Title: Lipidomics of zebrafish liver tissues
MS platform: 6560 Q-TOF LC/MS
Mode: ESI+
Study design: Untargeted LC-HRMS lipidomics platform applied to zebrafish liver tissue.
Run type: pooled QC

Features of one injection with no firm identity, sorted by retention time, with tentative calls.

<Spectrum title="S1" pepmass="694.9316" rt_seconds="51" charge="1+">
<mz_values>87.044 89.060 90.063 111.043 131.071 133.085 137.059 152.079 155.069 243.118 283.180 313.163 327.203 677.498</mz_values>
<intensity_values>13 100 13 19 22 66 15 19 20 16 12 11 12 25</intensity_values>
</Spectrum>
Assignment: By mass alone: 131.071 C6H11O3+, 89.060 C4H9O2+, 87.044 C4H7O2+.

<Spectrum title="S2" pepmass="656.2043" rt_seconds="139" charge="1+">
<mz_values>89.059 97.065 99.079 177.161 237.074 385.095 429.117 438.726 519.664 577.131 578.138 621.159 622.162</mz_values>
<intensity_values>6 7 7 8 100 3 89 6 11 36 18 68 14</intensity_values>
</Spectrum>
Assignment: Losses from the precursor: H2O + NH3 to 621.159. By mass alone: 89.059 C4H9O2+.

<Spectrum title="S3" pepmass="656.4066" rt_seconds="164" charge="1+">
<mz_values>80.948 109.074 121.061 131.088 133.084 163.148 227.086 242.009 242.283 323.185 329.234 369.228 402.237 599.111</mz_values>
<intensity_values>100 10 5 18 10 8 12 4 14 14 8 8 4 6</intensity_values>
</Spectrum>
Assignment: Ion formula probably C34H58NO11+. A better scan would help confirm this. Some main peaks are unassigned, so the spectrum may be mixed.

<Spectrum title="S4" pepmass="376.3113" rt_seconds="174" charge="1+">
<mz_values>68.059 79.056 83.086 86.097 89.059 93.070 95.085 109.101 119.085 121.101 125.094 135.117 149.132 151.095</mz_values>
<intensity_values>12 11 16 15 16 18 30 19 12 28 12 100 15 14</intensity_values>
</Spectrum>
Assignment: C20H42NO5+; most likely C20H38O5 as [M+NH4]+. No structure assigned.
Annotated peaks: 151.095 C6H15O4+; 149.132 C11H17+; 135.117 C10H15+; 121.101 C9H13+; 119.085 C9H11+; 109.101 C8H13+; 95.085 C7H11+; 93.070 C7H9+; 83.086 C6H11+

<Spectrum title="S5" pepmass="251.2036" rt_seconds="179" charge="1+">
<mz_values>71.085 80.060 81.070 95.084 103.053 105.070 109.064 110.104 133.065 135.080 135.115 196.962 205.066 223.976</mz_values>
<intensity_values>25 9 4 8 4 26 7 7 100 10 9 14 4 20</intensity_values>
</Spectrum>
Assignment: Ion formula probably C16H27O2+.
Possible structures for C16H26O2 [M+H]+ (probability): 2-methoxy-4-(3-methylbutoxymethyl)-1-propan-2-ylbenzene, COc1cc(COCCC(C)C)ccc1C(C)C 0.13; Triton X-100, CC(C)(C)CC(C)(C)c1ccc(OCCO)cc1 0.09; something else 0.78
Annotated peaks: 135.080 C9H11O+; 133.065 C9H9O+; 109.064 C7H9O+; 105.070 C8H9+; 71.085 C5H11+

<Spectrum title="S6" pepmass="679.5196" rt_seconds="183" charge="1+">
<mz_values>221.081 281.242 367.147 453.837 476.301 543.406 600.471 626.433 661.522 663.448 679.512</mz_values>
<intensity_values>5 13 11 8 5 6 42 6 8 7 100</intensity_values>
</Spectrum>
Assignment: Ion formula probably C40H71O8+. A better scan would help confirm this.

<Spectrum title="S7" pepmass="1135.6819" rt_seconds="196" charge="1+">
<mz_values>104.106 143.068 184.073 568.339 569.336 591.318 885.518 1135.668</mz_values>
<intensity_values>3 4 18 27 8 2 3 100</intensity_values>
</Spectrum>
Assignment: Ion formula probably C60H101N2O14P2+.

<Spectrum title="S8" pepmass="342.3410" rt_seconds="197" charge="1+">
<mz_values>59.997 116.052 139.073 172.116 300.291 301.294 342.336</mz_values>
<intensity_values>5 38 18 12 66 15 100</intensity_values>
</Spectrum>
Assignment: Composition C21H44NO2+; not identified further. A better scan would help confirm this.

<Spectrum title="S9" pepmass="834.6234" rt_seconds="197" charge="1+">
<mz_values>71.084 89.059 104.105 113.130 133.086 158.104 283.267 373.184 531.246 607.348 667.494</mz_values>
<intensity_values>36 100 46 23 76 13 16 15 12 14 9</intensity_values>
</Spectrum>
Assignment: Tentatively CCCCCCCCCCCCCOCCOCCOCCOCCOCCOCCOCCOCCOCCOCCOCCOCCOCCOCCO or a related isomer (C41H84O15, [M+NH4]+).
Possible structures for C41H84O15 [M+NH4]+ (probability): CCCCCCCCCCCCCOCCOCCOCCOCCOCCOCCOCCOCCOCCOCCOCCOCCOCCOCCO 0.65; something else 0.35
Annotated peaks: 373.184 C18H29O8+; 133.086 C6H13O3+; 89.059 C4H9O2+

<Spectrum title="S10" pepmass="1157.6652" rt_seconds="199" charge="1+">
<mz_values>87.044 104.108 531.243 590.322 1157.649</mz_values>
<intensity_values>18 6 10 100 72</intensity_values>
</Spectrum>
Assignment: Composition C60H100N2NaO14P2+; not identified further. This ion alone may not settle the call. Some main peaks are unassigned, so the spectrum may be mixed.

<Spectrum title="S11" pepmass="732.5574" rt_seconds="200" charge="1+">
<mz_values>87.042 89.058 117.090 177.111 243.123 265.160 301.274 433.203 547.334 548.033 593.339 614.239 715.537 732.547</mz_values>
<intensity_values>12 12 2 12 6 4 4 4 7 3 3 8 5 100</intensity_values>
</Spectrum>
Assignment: Ion formula probably C36H78NO13+. A better scan would help confirm this.

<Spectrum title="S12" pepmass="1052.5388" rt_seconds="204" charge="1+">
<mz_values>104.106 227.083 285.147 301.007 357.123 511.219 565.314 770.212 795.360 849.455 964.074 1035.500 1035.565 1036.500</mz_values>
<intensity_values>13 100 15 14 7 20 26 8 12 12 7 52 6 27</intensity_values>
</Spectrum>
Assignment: Losses from the precursor: NH3 to 1035.500, C8H13NO5 to 849.455. By mass alone: 104.106 C5H14NO+.

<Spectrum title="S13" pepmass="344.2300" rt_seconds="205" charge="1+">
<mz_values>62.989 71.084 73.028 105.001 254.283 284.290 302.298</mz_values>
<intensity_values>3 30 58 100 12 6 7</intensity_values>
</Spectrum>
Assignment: Tentatively Dodecylbenzenesulfonic acid, CCCCCCCCCCCCc1ccc(S(=O)(=O)O)cc1 or a related isomer (C18H30O3S, [M+NH4]+). Class: Benzene and substituted derivatives. A better scan would help confirm this.
Possible structures for C18H30O3S [M+NH4]+ (probability): Dodecylbenzenesulfonic acid, CCCCCCCCCCCCc1ccc(S(=O)(=O)O)cc1 0.33; 2-dodecylbenzenesulfonic acid, CCCCCCCCCCCCc1ccccc1S(=O)(=O)O 0.04; something else 0.63
Annotated peaks: 105.001 C3H5O2S+; 73.028 C3H5O2+

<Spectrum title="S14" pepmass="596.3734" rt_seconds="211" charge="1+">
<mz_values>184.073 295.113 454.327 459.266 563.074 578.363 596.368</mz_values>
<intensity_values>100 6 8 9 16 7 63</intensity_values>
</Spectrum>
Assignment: Probably LPC 24:6, C32H54NO7P, as [M+H]+.
Annotated peaks: 596.368 precursor; 578.363 C32H53NO6P+ loss of H2O; 454.327 C22H49NO6P+; 295.113 C22H15O+; 184.073 C5H15NO4P+

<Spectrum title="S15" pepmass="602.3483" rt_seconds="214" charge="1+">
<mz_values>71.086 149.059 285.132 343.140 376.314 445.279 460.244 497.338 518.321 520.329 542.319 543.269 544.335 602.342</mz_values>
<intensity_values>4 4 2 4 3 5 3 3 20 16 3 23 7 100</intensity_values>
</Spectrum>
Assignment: A weak lead: PC 20:1;O, C28H54NO9P, [M+Na]+. A better scan would help confirm this.
Annotated peaks: 602.342 precursor; 544.335 C26H52NNaO7P+ loss of C2H2O2; 543.269 C25H45NaO9P+ loss of C3H9N; 542.319 C26H50NNaO7P+ loss of C2H4O2; 497.338 C26H51NaO5P+; 149.059 C9H9O2+; 71.086 C5H11+

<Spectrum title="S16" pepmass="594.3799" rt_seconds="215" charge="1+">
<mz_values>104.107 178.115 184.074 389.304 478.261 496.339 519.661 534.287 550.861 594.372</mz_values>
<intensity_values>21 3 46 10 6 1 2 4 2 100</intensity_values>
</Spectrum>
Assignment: C29H57NO9P+; most likely C29H56NO9P as [M+H]+. No structure assigned. Class: Glycerophospholipids.
Annotated peaks: 594.372 precursor; 184.074 C5H15NO4P+; 104.107 C5H14NO+

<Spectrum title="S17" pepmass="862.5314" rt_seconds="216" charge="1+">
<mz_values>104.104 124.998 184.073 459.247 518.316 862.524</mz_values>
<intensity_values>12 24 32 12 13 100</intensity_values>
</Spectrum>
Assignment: C47H77NO11P+; most likely C47H76NO11P as [M+H]+. No structure assigned.
Possible structures for C47H76NO11P [M+H]+ (probability): CCCCCCCCCCCCCC(=O)OCC(COC(=O)CCCCCCCCCCOc1ccc(C(=O)c2ccc(OC)cc2)cc1)OP(=O)([O-])OCC[N+](C)(C)C 0.28; something else 0.72
Annotated peaks: 862.524 precursor; 518.316 C30H47O5P+•; 184.073 C5H15NO4P+

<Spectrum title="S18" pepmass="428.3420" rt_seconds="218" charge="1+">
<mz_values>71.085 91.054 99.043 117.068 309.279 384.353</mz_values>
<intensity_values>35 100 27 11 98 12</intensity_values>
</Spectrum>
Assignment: Candidate ion formulas, none certain: C24H46NO5+ (score 0.55, explains 82%). Under C24H46NO5+: peaks explained: 309.279 C20H37O2+, 99.043 C5H7O2+, 91.054 C7H7+, 71.085 C5H11+.

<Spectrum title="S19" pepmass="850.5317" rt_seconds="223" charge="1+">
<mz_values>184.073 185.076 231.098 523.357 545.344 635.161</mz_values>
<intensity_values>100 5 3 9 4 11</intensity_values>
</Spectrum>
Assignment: Probably PC 38:8;O3, C46H76NO11P, as [M+H]+.
Annotated peaks: 184.073 C5H15NO4P+

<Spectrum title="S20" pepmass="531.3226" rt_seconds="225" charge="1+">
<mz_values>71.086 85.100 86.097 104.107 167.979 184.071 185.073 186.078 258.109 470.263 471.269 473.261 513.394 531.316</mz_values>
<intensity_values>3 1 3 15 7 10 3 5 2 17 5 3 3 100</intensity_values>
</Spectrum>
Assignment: By mass alone: 104.107 C5H14NO+, 86.097 C5H12N+, 85.100 C6H13+, 71.086 C5H11+.

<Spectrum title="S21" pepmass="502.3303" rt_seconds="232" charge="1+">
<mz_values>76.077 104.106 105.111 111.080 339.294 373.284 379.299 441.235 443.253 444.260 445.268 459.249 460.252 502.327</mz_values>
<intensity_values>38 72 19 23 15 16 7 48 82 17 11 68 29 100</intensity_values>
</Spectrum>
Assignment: C24H50NNaO6P+; most likely C24H50NO6P as [M+Na]+. No structure assigned.

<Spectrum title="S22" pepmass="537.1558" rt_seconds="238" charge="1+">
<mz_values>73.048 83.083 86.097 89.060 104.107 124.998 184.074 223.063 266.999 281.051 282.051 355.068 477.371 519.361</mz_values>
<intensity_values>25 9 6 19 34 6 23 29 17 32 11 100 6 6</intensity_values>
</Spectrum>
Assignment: By mass alone: 104.107 C5H14NO+, 89.060 C4H9O2+, 86.097 C5H12N+.

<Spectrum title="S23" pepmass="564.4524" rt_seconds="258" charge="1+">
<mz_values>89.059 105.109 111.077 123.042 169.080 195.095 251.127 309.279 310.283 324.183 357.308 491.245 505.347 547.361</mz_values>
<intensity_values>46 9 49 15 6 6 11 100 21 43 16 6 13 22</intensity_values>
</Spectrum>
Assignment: Ion formula probably C30H62NO8+.

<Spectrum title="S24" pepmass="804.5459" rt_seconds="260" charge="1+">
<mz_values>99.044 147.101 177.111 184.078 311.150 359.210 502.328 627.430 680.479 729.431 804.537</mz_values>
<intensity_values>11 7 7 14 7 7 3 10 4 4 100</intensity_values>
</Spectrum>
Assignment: Ion formula probably C42H79NO11P+. A better scan would help confirm this.
Annotated peaks: 804.537 precursor; 680.479 C39H69O7P+•; 502.328 C26H49NO6P+; 359.210 C21H29NO4+•; 311.150 C16H23O6+; 147.101 C7H15O3+; 99.044 C5H7O2+

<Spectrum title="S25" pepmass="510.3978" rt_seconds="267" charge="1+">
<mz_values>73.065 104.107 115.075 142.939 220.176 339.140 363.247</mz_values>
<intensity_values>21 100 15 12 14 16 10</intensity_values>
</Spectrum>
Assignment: A weak lead: LPC O-18:0, C26H56NO6P, [M+H]+.
Annotated peaks: 115.075 C6H11O2+; 104.107 C5H14NO+; 73.065 C4H9O+

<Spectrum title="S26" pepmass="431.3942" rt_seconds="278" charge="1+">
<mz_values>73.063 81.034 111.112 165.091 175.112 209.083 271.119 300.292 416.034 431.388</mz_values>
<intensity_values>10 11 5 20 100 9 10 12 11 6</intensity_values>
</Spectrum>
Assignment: Candidate ion formulas, none certain: C29H51O2+ (score 0.20, explains 49%).

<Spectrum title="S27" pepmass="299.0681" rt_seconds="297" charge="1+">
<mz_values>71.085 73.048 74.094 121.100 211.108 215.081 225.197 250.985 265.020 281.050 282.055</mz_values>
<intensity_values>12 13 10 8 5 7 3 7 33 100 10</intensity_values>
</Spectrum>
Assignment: Reads as siloxane background ion.

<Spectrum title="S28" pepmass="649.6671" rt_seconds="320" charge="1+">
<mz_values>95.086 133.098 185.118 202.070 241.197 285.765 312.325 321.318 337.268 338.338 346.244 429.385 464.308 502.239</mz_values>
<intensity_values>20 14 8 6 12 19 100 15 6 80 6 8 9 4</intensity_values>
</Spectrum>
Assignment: Ion formula probably C42H85N2O2+. A better scan would help confirm this.

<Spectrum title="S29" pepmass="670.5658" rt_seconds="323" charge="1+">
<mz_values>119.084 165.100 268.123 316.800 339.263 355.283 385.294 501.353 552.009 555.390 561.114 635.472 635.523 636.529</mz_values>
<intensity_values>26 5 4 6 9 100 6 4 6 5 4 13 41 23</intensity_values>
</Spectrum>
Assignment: Ion formula probably C39H76NO7+.
Annotated peaks: 636.529 C39H72O6+•; 635.523 C39H71O6+ loss of H2O + NH3; 385.294 C22H41O5+; 355.283 C21H39O4+
